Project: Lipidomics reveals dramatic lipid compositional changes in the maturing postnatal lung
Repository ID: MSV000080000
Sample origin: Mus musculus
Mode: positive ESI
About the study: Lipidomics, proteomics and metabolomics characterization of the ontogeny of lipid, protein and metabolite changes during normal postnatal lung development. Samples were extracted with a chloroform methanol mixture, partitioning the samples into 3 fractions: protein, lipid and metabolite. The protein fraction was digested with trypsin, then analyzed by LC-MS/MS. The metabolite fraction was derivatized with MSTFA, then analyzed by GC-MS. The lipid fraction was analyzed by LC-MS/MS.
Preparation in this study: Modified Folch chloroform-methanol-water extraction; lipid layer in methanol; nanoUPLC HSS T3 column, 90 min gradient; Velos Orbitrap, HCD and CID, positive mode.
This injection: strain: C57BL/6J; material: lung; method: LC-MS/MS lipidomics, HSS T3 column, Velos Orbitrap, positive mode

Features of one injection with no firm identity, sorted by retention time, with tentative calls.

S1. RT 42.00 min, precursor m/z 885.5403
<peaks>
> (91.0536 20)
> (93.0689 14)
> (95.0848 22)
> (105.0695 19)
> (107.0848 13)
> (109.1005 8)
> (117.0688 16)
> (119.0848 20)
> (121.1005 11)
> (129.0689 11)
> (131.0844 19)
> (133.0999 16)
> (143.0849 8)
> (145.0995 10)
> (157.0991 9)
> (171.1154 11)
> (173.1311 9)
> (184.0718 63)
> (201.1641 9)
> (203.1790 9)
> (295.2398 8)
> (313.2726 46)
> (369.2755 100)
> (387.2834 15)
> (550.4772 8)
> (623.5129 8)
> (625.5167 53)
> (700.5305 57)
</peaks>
Fragments with one fitting formula: 173.1311 C13H17+, 171.1154 C13H15+, 143.0849 C11H11+, 133.0999 C10H13+, 131.0844 C10H11+, 129.0689 C10H9+, 121.1005 C9H13+, 119.0848 C9H11+, 117.0688 C9H9+, 109.1005 C8H13+, 107.0848 C8H11+, 105.0695 C8H9+, 95.0848 C7H11+, 93.0689 C7H9+, 91.0536 C7H7+. Commonly read as 91.0536 (benzyl or tropylium), though other structures fit.

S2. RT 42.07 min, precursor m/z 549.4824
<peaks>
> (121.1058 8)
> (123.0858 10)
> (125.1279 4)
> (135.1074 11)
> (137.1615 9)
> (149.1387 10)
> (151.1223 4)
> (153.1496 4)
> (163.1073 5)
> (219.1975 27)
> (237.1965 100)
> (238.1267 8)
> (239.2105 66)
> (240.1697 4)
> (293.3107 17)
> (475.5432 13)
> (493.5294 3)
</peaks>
Composition C35H65O4+; not identified further. This scan alone may not settle the call.

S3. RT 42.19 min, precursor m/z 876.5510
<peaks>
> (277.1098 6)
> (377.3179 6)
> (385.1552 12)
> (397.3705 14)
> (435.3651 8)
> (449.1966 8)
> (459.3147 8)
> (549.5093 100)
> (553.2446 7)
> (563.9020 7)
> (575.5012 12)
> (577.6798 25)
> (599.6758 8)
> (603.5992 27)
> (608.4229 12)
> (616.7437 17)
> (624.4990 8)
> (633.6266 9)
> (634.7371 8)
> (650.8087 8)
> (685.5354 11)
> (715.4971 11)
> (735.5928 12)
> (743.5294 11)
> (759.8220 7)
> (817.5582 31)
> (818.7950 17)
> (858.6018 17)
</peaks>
Best ion formula, uncertain: C50H79NNaO10+. Another ion of the same compound would help confirm this. Estimated probability 0.62.
Peak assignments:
- 377.3179 C28H41+
- 435.3651 C24H51O6+
- 575.5012 C37H67O4+
- 608.4229 C36H59NNaO5+
- 624.4990 C33H70NO9+
- 743.5294 C44H73NO8+•

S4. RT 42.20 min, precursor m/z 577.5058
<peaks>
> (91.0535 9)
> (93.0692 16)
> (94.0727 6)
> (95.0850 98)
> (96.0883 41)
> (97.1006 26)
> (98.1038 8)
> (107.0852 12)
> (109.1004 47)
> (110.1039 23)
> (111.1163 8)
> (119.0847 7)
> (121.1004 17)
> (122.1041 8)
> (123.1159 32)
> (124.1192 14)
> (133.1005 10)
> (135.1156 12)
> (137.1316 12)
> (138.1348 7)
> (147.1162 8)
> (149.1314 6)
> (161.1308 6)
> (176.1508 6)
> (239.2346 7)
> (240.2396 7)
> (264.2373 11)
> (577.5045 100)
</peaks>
Fragments with one fitting formula: 161.1308 C12H17+, 149.1314 C11H17+, 147.1162 C11H15+, 137.1316 C10H17+, 135.1156 C10H15+, 133.1005 C10H13+, 123.1159 C9H15+, 121.1004 C9H13+, 119.0847 C9H11+, 111.1163 C8H15+, 109.1004 C8H13+, 107.0852 C8H11+, 97.1006 C7H13+, 95.0850 C7H11+, 93.0692 C7H9+, 91.0535 C7H7+.

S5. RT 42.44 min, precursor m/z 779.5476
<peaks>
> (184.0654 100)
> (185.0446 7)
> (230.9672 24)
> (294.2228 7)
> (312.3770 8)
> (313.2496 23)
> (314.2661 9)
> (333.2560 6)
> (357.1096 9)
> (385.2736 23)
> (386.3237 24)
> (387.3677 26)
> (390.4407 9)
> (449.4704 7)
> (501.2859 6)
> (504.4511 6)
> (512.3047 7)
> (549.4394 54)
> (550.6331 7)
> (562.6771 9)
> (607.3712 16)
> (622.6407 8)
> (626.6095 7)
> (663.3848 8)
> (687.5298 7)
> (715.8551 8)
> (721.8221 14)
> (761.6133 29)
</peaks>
Best ion formula, uncertain: C40H80N2O10P+.

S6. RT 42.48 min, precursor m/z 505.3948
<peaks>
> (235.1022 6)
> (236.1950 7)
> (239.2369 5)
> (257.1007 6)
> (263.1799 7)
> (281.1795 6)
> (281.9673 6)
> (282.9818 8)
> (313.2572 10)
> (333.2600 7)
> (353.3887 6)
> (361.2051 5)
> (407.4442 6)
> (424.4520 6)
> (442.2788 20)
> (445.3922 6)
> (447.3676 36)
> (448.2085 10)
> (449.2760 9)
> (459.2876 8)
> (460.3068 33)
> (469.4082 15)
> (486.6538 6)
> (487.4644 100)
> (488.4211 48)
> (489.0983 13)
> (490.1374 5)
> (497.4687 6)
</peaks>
Best ion formula, uncertain: C30H53N2O4+. This scan alone may not settle the call. Some main peaks are unassigned, so the spectrum may be mixed.

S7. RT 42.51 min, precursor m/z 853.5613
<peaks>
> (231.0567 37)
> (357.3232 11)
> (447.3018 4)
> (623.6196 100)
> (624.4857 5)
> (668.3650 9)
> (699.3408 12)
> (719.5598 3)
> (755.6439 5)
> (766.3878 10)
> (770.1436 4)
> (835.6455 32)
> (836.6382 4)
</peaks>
Best ion formula, uncertain: C46H82N2O10P+. Another ion of the same compound would help confirm this. Estimated probability 0.68.
Peak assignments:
- 357.3232 C24H41N2+
- 447.3018 C34H39+
- 623.6196 C43H79N2+

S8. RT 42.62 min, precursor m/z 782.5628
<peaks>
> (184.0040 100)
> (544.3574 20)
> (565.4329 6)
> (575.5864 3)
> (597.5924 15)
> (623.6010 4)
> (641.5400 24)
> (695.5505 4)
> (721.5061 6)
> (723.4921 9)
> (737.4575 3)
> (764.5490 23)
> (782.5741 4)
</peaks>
Best ion formula, uncertain: C44H81NO8P+.

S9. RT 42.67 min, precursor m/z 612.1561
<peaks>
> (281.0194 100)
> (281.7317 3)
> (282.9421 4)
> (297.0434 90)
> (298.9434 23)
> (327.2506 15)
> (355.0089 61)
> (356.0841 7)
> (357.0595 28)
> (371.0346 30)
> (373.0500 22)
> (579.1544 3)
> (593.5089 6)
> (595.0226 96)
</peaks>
Reads as siloxane background ion. This scan alone may not settle the call. Estimated probability 0.93.

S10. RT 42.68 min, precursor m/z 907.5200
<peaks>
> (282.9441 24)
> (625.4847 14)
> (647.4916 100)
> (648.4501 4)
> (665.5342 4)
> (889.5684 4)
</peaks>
Best ion formula, uncertain: C47H81NaO13P+. This scan alone may not settle the call.

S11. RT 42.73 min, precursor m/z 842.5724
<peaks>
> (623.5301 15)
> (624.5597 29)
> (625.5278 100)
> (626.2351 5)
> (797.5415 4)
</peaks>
Best ion formula, uncertain: C46H83NO10P+. What was isolated is the M+2 isotope of that ion. Estimated probability 0.51.

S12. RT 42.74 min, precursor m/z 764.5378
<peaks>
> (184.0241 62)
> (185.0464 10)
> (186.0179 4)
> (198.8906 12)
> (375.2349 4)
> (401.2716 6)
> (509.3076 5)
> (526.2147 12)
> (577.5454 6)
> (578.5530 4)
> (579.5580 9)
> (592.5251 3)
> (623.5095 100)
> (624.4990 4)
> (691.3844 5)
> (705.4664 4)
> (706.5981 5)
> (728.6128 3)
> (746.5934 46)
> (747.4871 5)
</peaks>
Best ion formula, uncertain: C40H79NO10P+. This scan alone may not settle the call.

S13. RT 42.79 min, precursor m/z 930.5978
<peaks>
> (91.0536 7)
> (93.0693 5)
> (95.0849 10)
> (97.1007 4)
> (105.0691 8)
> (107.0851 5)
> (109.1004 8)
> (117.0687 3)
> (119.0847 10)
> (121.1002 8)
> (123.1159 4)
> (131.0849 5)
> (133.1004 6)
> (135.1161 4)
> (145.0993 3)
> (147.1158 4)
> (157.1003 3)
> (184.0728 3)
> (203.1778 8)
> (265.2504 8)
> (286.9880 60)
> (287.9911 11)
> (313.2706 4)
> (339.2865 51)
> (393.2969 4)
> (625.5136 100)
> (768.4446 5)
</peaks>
A weak lead: PI 40:5, C49H85O13P, [M+NH4]+. Estimated probability 0.52.
Peak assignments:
- 91.0536 C7H7+
- 93.0693 C7H9+
- 95.0849 C7H11+
- 105.0691 C8H9+
- 107.0851 C8H11+
- 109.1004 C8H13+
- 119.0847 C9H11+
- 121.1002 C9H13+
- 131.0849 C10H11+
- 133.1004 C10H13+
- 135.1161 C10H15+
- 147.1158 C11H15+
- 203.1778 C15H23+
- 265.2504 C18H33O+
- 339.2865 C21H39O3+

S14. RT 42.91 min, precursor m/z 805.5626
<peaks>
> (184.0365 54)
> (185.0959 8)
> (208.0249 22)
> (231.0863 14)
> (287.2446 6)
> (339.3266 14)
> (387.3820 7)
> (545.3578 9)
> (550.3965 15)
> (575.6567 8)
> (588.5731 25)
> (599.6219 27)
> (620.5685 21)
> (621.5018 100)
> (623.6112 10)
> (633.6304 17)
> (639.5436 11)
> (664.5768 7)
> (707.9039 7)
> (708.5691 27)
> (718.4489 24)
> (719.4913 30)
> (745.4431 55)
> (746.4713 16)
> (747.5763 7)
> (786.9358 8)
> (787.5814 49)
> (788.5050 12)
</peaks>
Best ion formula, uncertain: C42H82N2O10P+.

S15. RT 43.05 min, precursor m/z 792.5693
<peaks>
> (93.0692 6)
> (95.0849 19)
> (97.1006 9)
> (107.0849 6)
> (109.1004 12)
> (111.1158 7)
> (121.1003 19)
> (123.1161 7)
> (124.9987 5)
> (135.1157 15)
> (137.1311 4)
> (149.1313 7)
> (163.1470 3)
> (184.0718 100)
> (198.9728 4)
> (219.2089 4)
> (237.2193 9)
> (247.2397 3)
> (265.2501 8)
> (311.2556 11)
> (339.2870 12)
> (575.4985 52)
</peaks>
Fragments with one fitting formula: 149.1313 C11H17+, 135.1157 C10H15+, 123.1161 C9H15+, 121.1003 C9H13+, 111.1158 C8H15+, 109.1004 C8H13+, 107.0849 C8H11+, 97.1006 C7H13+, 95.0849 C7H11+, 93.0692 C7H9+.
